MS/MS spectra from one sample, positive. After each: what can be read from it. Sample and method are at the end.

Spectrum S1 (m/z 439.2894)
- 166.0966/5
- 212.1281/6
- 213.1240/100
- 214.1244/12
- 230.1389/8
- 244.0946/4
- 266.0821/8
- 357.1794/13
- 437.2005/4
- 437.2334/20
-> Tentative composition C22H39N4O5+. A better scan would help confirm this. (p = 0.81). Observed at 2.9 min.
Ranked candidates for C22H38N4O5 [M+H]+: CCC(C)C(N)C(=O)NC(CC(C)C)C(=O)N1CCCC1C(=O)N1CCCC1C(=O)O (0.14); CC(C)CC(N)C(=O)NC(CC(C)C)C(=O)N1CCCC1C(=O)N1CCCC1C(=O)O (in silico) (0.03); not listed (0.83)
Annotated peaks: m/z 212.1281 C11H18NO3+; m/z 213.1240 C10H17N2O3+; m/z 230.1389 C11H20NO4+; m/z 244.0946 C9H14N3O5+ (C13H25N lost)

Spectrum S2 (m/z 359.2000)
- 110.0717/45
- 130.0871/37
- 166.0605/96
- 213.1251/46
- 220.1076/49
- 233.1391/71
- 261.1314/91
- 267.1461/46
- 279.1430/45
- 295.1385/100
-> By mass alone: 130.0871 C6H12NO2+. No confident formula. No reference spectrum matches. Observed at 2.9 min.

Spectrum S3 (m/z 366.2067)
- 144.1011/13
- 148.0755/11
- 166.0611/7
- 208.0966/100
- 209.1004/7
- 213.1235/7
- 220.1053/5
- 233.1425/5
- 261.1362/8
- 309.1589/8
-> C23H28NO3+; most likely C23H27NO3 as [M+H]+. No structure assigned. A better scan would help confirm this. (p = 0.72). Observed at 3.0 min.
Annotated peaks: m/z 148.0755 C9H10NO+; m/z 208.0966 C11H14NO3+ (C12H14 lost)

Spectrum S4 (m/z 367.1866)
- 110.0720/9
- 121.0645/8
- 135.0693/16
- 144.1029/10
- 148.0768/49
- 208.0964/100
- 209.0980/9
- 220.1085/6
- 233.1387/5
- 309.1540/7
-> C18H27N2O6+; most likely C18H26N2O6 as [M+H]+. No structure assigned. (p = 0.86). Observed at 3.0 min.
Annotated peaks: m/z 121.0645 C8H9O+; m/z 144.1029 C7H14NO2+; m/z 148.0768 C9H10NO+; m/z 208.0964 C11H14NO3+ (C7H13NO3 lost); m/z 233.1387 C11H21O5+ (C7H6N2O lost)

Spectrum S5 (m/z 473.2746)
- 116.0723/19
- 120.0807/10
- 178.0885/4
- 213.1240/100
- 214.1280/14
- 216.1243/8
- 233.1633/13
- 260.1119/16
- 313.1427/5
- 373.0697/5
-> C25H37N4O5+; most likely C25H36N4O5 as [M+H]+. No structure assigned. Likely class: Polypeptides. (p = 0.89). Observed at 3.0 min.
Ranked candidates for C25H36N4O5 [M+H]+: Ile-Phe-Pro-Pro, CCC(C)C(N)C(=O)NC(Cc1ccccc1)C(=O)N1CCCC1C(=O)N1CCCC1C(=O)O (0.11); CCC(C)C(NC(=O)C(N)Cc1ccccc1)C(=O)N1CCCC1C(=O)N1CCCC1C(=O)O (in silico) (0.11); CC(C)CC(NC(=O)C(N)Cc1ccccc1)C(=O)N1CCCC1C(=O)N1CCCC1C(=O)O (in silico) (0.09); not listed (0.69)
Annotated peaks: m/z 120.0807 C8H10N+; m/z 213.1240 C10H17N2O3+; m/z 216.1243 C10H18NO4+; m/z 260.1119 C9H16N4O5+•

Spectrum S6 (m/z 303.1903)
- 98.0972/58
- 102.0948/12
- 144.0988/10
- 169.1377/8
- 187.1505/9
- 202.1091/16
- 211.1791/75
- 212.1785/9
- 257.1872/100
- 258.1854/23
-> C14H27N2O5+; most likely C14H26N2O5 as [M+H]+. No structure assigned. (p = 0.80). Observed at 3.0 min.
Annotated peaks: m/z 98.0972 C6H12N+; m/z 202.1091 C9H16NO4+ (C5H11NO lost); m/z 257.1872 C13H25N2O3+ (CH2O2 lost)

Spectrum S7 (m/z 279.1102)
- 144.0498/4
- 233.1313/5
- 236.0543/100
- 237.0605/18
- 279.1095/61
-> Ion formula C15H16N2NaO2+; adduct and structure open. Another ion of the same compound would help confirm this. Observed at 3.1 min.

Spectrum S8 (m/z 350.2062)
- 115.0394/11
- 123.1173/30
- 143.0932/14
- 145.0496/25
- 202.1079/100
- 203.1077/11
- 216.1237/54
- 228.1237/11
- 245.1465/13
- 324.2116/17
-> Tentative composition C18H28N3O4+. A better scan would help confirm this. (p = 0.76). Observed at 3.1 min.
Annotated peaks: m/z 115.0394 C5H7O3+; m/z 123.1173 C9H15+; m/z 145.0496 C6H9O4+; m/z 202.1079 C9H16NO4+ (C9H12N2 lost); m/z 203.1077 C13H15O2+ (C5H13N3O2 lost); m/z 216.1237 C10H18NO4+ (C8H10N2 lost); m/z 228.1237 C11H18NO4+ (C7H10N2 lost)

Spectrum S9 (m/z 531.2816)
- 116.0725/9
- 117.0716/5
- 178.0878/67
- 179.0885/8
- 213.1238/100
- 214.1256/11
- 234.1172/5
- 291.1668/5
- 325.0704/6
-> C27H39N4O7+; most likely C27H38N4O7 as [M+H]+. No structure assigned. (p = 0.90). Observed at 3.1 min.
Annotated peaks: m/z 178.0878 C10H12NO2+; m/z 213.1238 C10H17N2O3+; m/z 291.1668 C11H23N4O5+

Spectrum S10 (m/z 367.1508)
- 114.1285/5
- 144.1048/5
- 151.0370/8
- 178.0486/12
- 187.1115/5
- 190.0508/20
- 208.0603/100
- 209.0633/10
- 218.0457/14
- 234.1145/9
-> No confident formula. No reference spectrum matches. Observed at 3.1 min.

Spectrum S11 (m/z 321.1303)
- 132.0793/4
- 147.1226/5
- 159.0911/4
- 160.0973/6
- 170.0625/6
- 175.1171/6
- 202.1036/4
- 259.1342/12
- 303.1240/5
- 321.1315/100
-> Tentative composition C15H22NaO6+. Observed at 3.2 min.

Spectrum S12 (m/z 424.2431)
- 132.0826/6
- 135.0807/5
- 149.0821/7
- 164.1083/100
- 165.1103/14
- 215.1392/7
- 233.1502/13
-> C21H34N3O6+; most likely C21H33N3O6 as [M+H]+. No structure assigned. Likely class: Carboxylic acids and derivatives. (p = 0.82). Observed at 3.2 min.
Annotated peaks: m/z 135.0807 C9H11O+; m/z 149.0821 C6H13O4+; m/z 164.1083 C10H14NO+; m/z 215.1392 C10H19N2O3+; m/z 233.1502 C10H21N2O4+ (C11H13NO2 lost)

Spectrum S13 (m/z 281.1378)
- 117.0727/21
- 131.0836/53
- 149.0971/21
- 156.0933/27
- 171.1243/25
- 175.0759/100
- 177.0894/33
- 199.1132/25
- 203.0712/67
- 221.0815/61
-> C15H21O5+; most likely C15H20O5 as [M+H]+. No structure assigned. Likely class: Prenol lipids. A better scan would help confirm this. (p = 0.70). Observed at 3.2 min.
Ranked candidates for C15H20O5 [M+H]+: Koningic acid, CC(C)C1CCC2(CO2)C2C(=O)OCC(C(=O)O)=CC12 (0.14); CC(C)C1CCC2=C(C(=O)OC2)C1C=C(CO)C(=O)O (0.11); not listed (0.75)
Annotated peaks: m/z 149.0971 C10H13O+ (C5H8O4 lost); m/z 156.0933 C12H12+•; m/z 175.0759 C11H11O2+ (C4H10O3 lost); m/z 199.1132 C14H15O+ (CH6O4 lost); m/z 203.0712 C12H11O3+ (C3H10O2 lost); m/z 221.0815 C12H13O4+ (C3H8O lost)

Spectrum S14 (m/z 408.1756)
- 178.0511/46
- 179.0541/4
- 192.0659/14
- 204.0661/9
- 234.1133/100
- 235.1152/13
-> C19H26N3O7+; most likely C19H25N3O7 as [M+H]+. No structure assigned. (p = 0.84). Observed at 3.2 min.
Ranked candidates for C19H25N3O7 [M+H]+: CC(C)CC(C(=O)NC(CCC(N)=O)C(=O)O)N1Cc2c(O)cc(O)cc2C1=O (in silico) (0.12); CCC(C)C(C(=O)NC(CCC(N)=O)C(=O)O)N1Cc2c(O)cc(O)cc2C1=O (in silico) (0.03); not listed (0.85)
Annotated peaks: m/z 178.0511 C9H8NO3+; m/z 192.0659 C10H10NO3+; m/z 204.0661 C11H10NO3+; m/z 234.1133 C13H16NO3+ (C6H10N2O4 lost)

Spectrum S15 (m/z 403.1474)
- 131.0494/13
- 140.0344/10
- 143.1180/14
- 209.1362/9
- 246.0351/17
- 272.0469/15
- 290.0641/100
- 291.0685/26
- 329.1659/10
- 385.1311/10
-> Tentative composition C21H24FN2O3S+. A better scan would help confirm this. (p = 0.72). Observed at 3.2 min.
Ranked candidates for C21H23FN2O3S [M+H]+: O=C(C1Cc2ccccc2CN1S(=O)(=O)c1ccc(F)cc1)N1CCCCC1 (0.32); not listed (0.68)
Annotated peaks: m/z 131.0494 C9H7O+; m/z 140.0344 C6H6NO3+; m/z 143.1180 C7H15N2O+; m/z 209.1362 C13H21S+ (C8H3FN2O3 lost); m/z 246.0351 C13H10O3S+•; m/z 329.1659 C19H22FN2O2+ (C2H2OS lost)

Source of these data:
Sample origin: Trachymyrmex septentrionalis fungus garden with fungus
Acquired on: maXis
Study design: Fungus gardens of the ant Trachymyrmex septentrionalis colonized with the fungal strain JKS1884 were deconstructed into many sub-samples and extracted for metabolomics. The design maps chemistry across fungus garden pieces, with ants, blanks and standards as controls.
Run details: method: C18 reverse phase, ESI positive, maXis Q-TOF; strain: JKS1884; material: fungus garden; extract: dichloromethane-methanol 2:1
Data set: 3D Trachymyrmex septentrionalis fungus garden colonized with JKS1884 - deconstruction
